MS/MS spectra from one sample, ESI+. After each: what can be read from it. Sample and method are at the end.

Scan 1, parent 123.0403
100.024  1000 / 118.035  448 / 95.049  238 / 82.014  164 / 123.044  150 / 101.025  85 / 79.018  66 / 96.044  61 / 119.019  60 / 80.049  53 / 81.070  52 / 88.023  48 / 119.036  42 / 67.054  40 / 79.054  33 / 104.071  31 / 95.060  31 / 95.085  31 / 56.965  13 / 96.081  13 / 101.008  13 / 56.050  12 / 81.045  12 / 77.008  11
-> Reads as magnesium adduct ion (MgC4H7N2O+). It comes off at 0.3 min.

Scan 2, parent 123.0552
123.055  1000 C6H7N2O+ precursor / 80.049  66 C5H6N+ (HNCO lost) / 95.049  39 / 96.044  28 C5H6NO+ (HCN lost) / 81.070  7 / 106.029  7 C6H4NO+ (NH3 lost) / 79.054  6 / 67.054  6 C5H7+ (CN2O lost) / 95.085  6
-> Likely Nicotinamide, NC(=O)c1cccnc1 (C6H6N2O, [M+H]+). It comes off at 0.4 min.
Candidates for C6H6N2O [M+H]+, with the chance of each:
- Nicotinamide, NC(=O)c1cccnc1, p=0.83
- other, p=0.17

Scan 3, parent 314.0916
149.060  1000 / 136.062  696 C5H6N5+ / 182.092  484 C8H12N3O2+ / 97.028  347 C5H5O2+ / 105.033  162 C7H5O+ / 112.050  135 C4H6N3O+ / 268.097  109 / 91.054  91 C7H7+ / 314.090  89 C11H16N5O4S+ precursor / 89.060  88 C4H9O2+ / 137.059  59 / 286.107  57 / 296.078  34 / 149.023  30 / 143.016  29 / 70.065  27 / 135.065  26 / 118.086  26 / 164.056  22 / 153.018  21 / 73.028  19 / 296.114  19 / 152.070  18 / 183.096  18 / 178.072  17 / 95.085  16 / 179.037  12 / 87.044  10
-> [M+H]+ of C11H15N5O4S; best candidate, uncertain: 5'-Deoxy-5'-(methylsulfinyl)adenosine, C[S+]([O-])CC1OC(n2cnc3c(N)ncnc32)C(O)C1O. This scan alone may not settle the call. It comes off at 0.4 min.
Candidates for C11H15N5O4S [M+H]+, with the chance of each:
- 5'-Deoxy-5'-(methylsulfinyl)adenosine, C[S+]([O-])CC1OC(n2cnc3c(N)ncnc32)C(O)C1O, p=0.62
- other, p=0.38

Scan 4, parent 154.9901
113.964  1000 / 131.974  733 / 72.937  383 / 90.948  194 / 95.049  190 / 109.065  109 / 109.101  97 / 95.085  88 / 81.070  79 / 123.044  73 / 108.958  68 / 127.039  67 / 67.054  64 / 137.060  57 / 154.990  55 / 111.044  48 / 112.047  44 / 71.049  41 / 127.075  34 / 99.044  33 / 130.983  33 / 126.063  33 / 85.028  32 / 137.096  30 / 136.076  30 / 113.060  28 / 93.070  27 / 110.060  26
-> Reads as inorganic or metal-containing ion. It comes off at 0.4 min.

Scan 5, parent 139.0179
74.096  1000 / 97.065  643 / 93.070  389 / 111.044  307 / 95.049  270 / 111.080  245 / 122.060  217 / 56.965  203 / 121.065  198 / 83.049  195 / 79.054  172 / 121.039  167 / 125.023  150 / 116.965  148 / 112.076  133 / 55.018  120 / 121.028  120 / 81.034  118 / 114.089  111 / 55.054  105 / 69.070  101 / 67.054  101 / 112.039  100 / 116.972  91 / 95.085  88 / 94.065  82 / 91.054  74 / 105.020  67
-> Fragments with one fitting formula: 55.054 C4H7+. It comes off at 0.5 min.

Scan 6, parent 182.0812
136.076  1000 C8H10NO+ tyrosine immonium / 113.964  818 / 159.013  590 / 165.054  511 C9H9O3+ (NH3 lost) / 123.044  484 C7H7O2+ (C2H5NO lost) / 131.974  483 / 159.969  368 / 182.081  356 C9H12NO3+ precursor / 141.958  242 / 96.044  235 C5H6NO+ (C4H6O2 lost) / 87.044  210 C4H7O2+ (C5H5NO lost) / 147.044  183 C9H7O2+ (H2O + NH3 lost) / 119.049  154 C8H7O+ (CH5NO2 lost) / 72.937  141 / 95.049  120 C6H7O+ (C3H5NO2 lost) / 90.948  82 / 155.070  65 C8H11O3+ (HCN lost) / 130.982  53 / 144.997  48 / 116.966  48 / 137.079  48 / 160.013  40 / 166.058  35 / 140.046  34 / 156.997  33 / 164.070  33 / 91.054  30 / 165.090  30
-> Likely Tyrosine, NC(Cc1ccc(O)cc1)C(=O)O (C9H11NO3, [M+H]+). It comes off at 0.4 min.
Candidates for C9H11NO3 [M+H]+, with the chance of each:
- Tyrosine, NC(Cc1ccc(O)cc1)C(=O)O, p=0.76
- other, p=0.24

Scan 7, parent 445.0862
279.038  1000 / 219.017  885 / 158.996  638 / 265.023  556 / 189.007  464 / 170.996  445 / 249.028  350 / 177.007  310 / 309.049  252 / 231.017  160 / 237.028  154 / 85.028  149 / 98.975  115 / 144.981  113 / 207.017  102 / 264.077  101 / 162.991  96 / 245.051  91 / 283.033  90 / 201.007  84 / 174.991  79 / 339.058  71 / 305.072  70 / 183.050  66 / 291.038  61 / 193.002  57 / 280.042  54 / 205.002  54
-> Precursor loses C6H12O6 to 265.023. Fragments with one fitting formula: 85.028 C4H5O2+. It comes off at 0.3 min.

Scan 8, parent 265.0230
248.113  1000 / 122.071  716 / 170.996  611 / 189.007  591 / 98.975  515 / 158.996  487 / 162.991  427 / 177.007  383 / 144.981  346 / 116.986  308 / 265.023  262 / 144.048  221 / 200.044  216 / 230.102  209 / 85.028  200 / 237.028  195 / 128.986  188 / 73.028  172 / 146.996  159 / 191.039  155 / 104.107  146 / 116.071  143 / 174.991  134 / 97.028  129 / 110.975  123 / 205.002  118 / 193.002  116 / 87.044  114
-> Reads as calcium adduct ion (CaC7H13O8+). This scan alone may not settle the call. It comes off at 0.3 min.

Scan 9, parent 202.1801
202.180  1000 C11H24NO2+ precursor / 102.091  291 C5H12NO+ / 62.060  101 C2H8NO+ / 146.117  15 C7H16NO2+ (C4H8 lost) / 123.117  14 C9H15+ (C2H9NO2 lost) / 85.065  14 C5H9O+ / 103.095  8 / 57.070  6
-> Likely 4-Hydroxy-1-(2-hydroxyethyl)-2,2,6,6-tetramethylpiperidine, CC1(C)CC(O)CC(C)(C)N1CCO (C11H23NO2, [M+H]+). It comes off at 0.4 min.
Candidates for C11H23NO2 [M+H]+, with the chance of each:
- 4-Hydroxy-1-(2-hydroxyethyl)-2,2,6,6-tetramethylpiperidine, CC1(C)CC(O)CC(C)(C)N1CCO, p=0.78
- 1-(2-hydroxyethyl)-2,2,5,6-tetramethylpiperidin-4-ol, CC1C(O)CC(C)(C)N(CCO)C1C, p=0.04
- 1-(2-hydroxyethyl)-2,2,5,5-tetramethylpiperidin-4-ol, CC1(C)CN(CCO)C(C)(C)CC1O, p=0.04
- other, p=0.14

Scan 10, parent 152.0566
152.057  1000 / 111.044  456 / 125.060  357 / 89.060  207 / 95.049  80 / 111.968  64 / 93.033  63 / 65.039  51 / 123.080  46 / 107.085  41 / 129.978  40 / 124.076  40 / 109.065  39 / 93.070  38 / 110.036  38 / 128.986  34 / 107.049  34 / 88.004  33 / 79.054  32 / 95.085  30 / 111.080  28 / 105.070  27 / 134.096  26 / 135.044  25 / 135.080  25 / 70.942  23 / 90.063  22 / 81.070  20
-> Best ion formula, uncertain: C5H6N5O+. It comes off at 0.5 min.

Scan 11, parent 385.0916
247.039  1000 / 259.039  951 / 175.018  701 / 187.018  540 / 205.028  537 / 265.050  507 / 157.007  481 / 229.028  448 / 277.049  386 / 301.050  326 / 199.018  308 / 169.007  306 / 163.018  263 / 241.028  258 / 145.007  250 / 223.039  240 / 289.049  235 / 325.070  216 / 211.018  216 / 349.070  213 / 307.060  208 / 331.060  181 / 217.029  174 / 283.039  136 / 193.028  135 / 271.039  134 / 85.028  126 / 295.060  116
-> Candidate ion formulas, none certain: C12H23N2O8P2+ 0.17. Precursor loses 2 H2O to 349.070, C2H4O2 to 325.070, C6H10O5 to 223.039, C6H12O6 to 205.028. Fragments with one fitting formula: 85.028 C4H5O2+. It comes off at 0.3 min.

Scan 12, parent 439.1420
439.142  1000 C15H28NaO13+ precursor / 277.089  225 C9H18NaO8+ / 96.922  14 / 278.093  14
-> Likely formula C15H28O13 ([M+Na]+, ion C15H28NaO13+). It comes off at 0.3 min.
Candidates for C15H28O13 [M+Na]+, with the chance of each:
- OCC(O)COC1OC(CO)C(OC2OC(CO)C(O)C(O)C2O)C(O)C1O, p=0.10
- OCC(O)COC1OC(C(O)CO)C(O)C1OC1OC(CO)C(O)C(O)C1O, p=0.04
- OCC(O)COC1OC(CO)C(O)C(O)C1OC1OC(CO)C(O)C(O)C1O, p=0.04
- other, p=0.82

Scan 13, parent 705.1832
705.183  1000 C27H38NaO20+ precursor / 543.132  165 C21H28NaO15+ / 423.081  110 / 362.096  40 C16H19NaO8+• / 585.134  27 / 544.136  24 / 363.059  23 / 321.049  23 / 272.065  17 C13H13NaO5+• / 381.070  16 / 334.065  13 / 415.092  13 C10H23O17+ / 281.071  13 / 353.090  12 / 424.084  11 / 191.039  11 / 279.038  10 / 261.027  8 / 200.044  8 / 441.092  8 / 313.061  8 / 312.043  7 / 525.117  7 / 504.107  7 / 394.088  7 / 291.038  6 / 483.100  6 / 85.028  6
-> Best ion formula, uncertain: C27H38NaO20+. This scan alone may not settle the call. It comes off at 0.3 min.

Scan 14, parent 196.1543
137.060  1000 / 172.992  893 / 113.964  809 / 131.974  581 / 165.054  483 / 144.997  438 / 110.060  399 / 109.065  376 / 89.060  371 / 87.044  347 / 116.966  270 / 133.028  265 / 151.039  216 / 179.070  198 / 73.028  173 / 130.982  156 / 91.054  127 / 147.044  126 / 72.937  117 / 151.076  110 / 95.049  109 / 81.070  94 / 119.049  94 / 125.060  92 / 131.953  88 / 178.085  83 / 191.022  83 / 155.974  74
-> Likely formula C8H18O4 ([M+NH4]+, ion C8H22NO4+). Much of the strong signal is not assigned to this ion. It comes off at 0.5 min.

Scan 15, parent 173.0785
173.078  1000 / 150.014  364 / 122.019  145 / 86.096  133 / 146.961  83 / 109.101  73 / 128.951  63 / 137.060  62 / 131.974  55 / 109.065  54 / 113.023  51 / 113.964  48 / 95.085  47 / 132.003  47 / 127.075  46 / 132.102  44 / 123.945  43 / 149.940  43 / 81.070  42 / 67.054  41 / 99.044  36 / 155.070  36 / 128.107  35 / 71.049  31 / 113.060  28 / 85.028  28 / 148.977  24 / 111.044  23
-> Fragments with one fitting formula: 113.023 C5H5O3+, 99.044 C5H7O2+. It comes off at 0.4 min.

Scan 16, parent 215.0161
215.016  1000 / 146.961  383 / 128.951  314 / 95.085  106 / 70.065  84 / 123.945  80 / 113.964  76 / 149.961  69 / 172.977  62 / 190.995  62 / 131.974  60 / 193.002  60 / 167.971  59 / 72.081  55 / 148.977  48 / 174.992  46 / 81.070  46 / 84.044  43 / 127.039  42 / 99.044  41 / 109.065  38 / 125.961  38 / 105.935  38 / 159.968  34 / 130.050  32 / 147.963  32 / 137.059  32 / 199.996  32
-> Reads as inorganic or metal-containing ion. It comes off at 0.4 min.

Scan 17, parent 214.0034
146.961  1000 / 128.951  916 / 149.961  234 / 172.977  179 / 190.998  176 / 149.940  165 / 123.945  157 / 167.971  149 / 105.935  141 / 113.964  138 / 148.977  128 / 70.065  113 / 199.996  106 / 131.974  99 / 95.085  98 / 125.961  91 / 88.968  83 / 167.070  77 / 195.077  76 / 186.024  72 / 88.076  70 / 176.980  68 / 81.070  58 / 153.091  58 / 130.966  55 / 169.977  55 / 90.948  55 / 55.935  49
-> Reads as inorganic or metal-containing ion. It comes off at 0.4 min.

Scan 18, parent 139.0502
121.039  1000 C6H5N2O+ (H2O lost) / 139.050  479 C6H7N2O2+ precursor / 112.039  234 C5H6NO2+ (HCN lost) / 97.065  184 / 111.044  153 / 93.070  146 / 122.060  145 / 95.049  79 / 121.064  74 / 83.049  73 C5H7O+ (CN2O lost) / 116.972  72 / 68.997  67 C3HO2+ (C3H6N2 lost) / 111.080  67 / 110.060  65 / 122.043  58 / 79.054  58 / 112.076  48 / 94.065  47 / 95.060  44 C5H7N2+ (CO2 lost) / 56.965  38 / 96.044  38 / 111.008  37 / 95.085  35 / 97.028  31 / 81.033  31 / 69.033  31 / 93.045  31 / 67.054  30
-> [M+H]+ of C6H6N2O2; best candidate, uncertain: Urocanic acid, O=C(O)C=Cc1cnc[nH]1. It comes off at 0.4 min.
Candidates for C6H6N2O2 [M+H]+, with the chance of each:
- Urocanic acid, O=C(O)C=Cc1cnc[nH]1, p=0.61
- other, p=0.39

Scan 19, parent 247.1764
118.086  1000 C5H12NO2+ / 130.097  485 C5H12N3O+ / 112.087  112 C5H10N3+ / 70.065  82 C4H8N+ / 247.176  33 C10H23N4O3+ precursor / 230.102  30 / 119.090  27 / 98.060  25 / 87.044  20 / 72.081  19 / 116.071  18 / 86.096  16 / 86.060  15 / 182.081  15 / 97.028  13 / 229.118  12 / 124.087  11 / 183.113  11 / 131.101  11
-> Best ion formula, uncertain: C10H23N4O3+. Another ion of the same compound would help confirm this. It comes off at 0.3 min.

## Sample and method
Mass spectrometer: Q Exactive
Sample: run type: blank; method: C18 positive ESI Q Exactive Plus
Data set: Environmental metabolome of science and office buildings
Tags: built environment
Repository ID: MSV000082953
